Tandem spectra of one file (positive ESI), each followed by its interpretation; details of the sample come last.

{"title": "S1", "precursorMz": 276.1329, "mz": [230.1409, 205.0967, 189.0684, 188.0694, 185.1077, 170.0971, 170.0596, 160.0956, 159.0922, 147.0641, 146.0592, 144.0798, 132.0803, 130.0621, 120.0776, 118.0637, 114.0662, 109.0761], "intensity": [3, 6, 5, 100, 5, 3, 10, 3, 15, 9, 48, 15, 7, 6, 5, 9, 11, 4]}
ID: [M+H]+ of C14H17N3O3; probably Alanyl-tryptophan, CC(N)C(=O)NC(Cc1c[nH]c2ccccc12)C(=O)O or a near isomer. Elutes at 90 s.
Possible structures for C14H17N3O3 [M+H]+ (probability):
Alanyl-tryptophan, CC(N)C(=O)NC(Cc1c[nH]c2ccccc12)C(=O)O: 70%
none of these: 30%

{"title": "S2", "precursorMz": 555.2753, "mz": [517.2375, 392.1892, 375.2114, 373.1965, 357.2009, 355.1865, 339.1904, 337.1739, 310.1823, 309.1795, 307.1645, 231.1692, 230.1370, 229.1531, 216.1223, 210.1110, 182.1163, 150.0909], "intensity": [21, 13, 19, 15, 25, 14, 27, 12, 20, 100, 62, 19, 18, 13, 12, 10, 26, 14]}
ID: Losses from the precursor: C6H12O6 to 375.2114, C12H20O10 to 231.1692. Elutes at 70 s.

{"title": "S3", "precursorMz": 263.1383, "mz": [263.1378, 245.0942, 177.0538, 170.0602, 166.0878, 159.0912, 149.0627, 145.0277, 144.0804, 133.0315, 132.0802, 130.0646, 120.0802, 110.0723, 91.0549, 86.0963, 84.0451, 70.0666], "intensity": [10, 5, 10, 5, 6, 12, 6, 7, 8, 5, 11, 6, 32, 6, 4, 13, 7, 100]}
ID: Tentative composition C14H19N2O3+. This scan alone may not settle the call. Much of the strong signal is not assigned to this ion. Elutes at 69 s.

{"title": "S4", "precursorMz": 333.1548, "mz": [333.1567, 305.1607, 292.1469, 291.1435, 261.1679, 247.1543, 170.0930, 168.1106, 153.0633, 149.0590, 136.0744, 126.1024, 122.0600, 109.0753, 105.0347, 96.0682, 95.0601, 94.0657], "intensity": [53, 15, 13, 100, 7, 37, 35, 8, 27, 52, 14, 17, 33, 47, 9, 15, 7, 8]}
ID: Losses from the precursor: CO to 305.1607, C2H2O to 291.1435, C3H2O3 to 247.1543. Tentative composition C16H21N4O4+. Elutes at 83 s.

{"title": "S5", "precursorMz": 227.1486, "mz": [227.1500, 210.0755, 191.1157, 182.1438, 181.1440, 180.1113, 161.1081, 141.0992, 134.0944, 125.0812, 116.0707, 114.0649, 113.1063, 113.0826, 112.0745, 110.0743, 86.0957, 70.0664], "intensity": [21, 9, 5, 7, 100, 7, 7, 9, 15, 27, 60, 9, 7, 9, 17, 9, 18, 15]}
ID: Losses from the precursor: CH2O2 to 181.1440. Tentative composition C10H19N4O2+. This spectrum alone may not be enough to confirm it. Elutes at 79 s.
Possible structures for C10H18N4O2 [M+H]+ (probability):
CC(C)CC(NCc1cn(C)nn1)C(=O)O: 23%
none of these: 77%

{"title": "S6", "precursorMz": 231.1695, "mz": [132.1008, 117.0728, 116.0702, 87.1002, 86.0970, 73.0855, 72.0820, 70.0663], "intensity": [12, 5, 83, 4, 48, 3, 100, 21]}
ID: Likely formula C11H22N2O3 ([M+H]+, ion C11H23N2O3+). Class: Carboxylic acids and derivatives. This scan alone may not settle the call. Elutes at 66 s.

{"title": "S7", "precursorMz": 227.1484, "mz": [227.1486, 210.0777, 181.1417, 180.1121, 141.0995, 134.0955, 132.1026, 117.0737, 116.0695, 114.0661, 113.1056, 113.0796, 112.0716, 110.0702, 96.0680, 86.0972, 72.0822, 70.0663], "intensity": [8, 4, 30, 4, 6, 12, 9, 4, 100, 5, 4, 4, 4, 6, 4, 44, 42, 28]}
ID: Tentative composition C10H19N4O2+. This spectrum alone may not be enough to confirm it. Elutes at 73 s.
Possible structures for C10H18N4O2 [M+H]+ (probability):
CC(C)CC(NCc1cn(C)nn1)C(=O)O: 17%
none of these: 83%

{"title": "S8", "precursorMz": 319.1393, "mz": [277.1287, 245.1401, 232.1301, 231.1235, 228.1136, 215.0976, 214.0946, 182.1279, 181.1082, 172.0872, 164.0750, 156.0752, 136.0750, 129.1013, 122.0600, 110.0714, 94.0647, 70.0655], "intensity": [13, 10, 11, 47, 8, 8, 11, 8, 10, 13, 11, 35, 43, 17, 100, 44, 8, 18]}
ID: Losses from the precursor: C2H2O to 277.1287. Tentative composition C15H19N4O4+. Elutes at 77 s.

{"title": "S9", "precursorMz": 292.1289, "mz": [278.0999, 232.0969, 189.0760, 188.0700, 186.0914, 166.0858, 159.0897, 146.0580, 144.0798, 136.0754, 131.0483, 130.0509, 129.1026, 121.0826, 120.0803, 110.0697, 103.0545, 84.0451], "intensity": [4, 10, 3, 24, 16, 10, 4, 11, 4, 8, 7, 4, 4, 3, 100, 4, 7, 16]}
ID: Small ions: 120.0803 C8H10N+, 103.0545 C8H7+, 84.0451 C4H6NO+. Commonly read as 120.0803 (phenylalanine immonium), 84.0451 (glutamate or glutamine fragment), though other structures fit. Formula candidates: C14H18N3O4+, score 0.48; C12H23NO5P+, score 0.37. Elutes at 84 s.

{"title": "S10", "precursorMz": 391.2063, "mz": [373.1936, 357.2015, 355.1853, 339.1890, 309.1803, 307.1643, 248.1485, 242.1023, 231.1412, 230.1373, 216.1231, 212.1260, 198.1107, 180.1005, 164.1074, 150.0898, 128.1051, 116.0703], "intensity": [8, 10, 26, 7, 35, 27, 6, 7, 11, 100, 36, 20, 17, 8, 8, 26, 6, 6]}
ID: Losses from the precursor: 2 H2O to 355.1853. Likely formula C17H30N2O8 ([M+H]+, ion C17H31N2O8+). Elutes at 92 s.
Possible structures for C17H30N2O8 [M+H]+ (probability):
CC(C)CC(NCC(=O)C(O)C(O)C(O)CO)C(=O)N1CCCC1C(=O)O (in silico): 17%
CCC(C)C(NCC(=O)C(O)C(O)C(O)CO)C(=O)N1CCCC1C(=O)O (in silico): 3%
none of these: 80%

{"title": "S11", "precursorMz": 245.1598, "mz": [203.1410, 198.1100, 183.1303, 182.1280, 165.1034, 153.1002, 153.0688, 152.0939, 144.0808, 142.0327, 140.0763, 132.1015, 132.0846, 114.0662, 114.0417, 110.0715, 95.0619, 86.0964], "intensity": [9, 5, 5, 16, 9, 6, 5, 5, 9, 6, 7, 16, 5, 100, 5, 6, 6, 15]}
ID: Likely formula C10H20N4O3 ([M+H]+, ion C10H21N4O3+). Elutes at 65 s.

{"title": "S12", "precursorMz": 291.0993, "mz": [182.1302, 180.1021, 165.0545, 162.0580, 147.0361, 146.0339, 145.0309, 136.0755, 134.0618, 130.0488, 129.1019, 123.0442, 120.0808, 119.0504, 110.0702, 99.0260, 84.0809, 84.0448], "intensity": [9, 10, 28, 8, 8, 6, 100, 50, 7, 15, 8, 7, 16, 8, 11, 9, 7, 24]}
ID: Likely formula C11H18N2O5S ([M+H]+, ion C11H19N2O5S+). Elutes at 72 s.
Possible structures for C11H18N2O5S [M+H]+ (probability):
CC=CSCC(NC(=O)CCC(N)C(=O)O)C(=O)O: 30%
NC(CSC=CCC(=O)C(N)CCC(=O)O)C(=O)O: 3%
none of these: 67%

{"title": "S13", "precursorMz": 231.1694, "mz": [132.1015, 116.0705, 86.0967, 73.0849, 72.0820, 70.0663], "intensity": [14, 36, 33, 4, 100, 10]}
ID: The ion is C11H23N2O3+. This scan alone may not settle the call. Elutes at 70 s.

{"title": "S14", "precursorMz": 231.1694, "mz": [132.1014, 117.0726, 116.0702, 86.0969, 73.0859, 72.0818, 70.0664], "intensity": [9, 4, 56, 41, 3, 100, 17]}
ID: The ion is C11H23N2O3+. This scan alone may not settle the call. Elutes at 69 s.

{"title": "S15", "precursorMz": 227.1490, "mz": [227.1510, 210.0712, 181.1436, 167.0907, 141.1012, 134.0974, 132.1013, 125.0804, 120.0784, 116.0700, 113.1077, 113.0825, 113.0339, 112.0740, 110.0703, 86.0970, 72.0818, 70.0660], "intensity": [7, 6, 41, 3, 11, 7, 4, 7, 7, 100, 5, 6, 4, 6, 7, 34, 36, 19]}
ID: Losses from the precursor: CH2O2 to 181.1436. Tentative composition C10H19N4O2+. This spectrum alone may not be enough to confirm it. Elutes at 75 s.
Possible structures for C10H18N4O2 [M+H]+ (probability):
CC(C)CC(NCc1cn(C)nn1)C(=O)O: 23%
none of these: 77%

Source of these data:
Source given for the study: food metagenome
MS platform: maXis
Material: spiced, cooked chicken in chicken biryani
Extract: ethanol
Method: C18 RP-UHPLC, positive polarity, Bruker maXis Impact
Project: GFOP - Food - Plate5 meat
Repository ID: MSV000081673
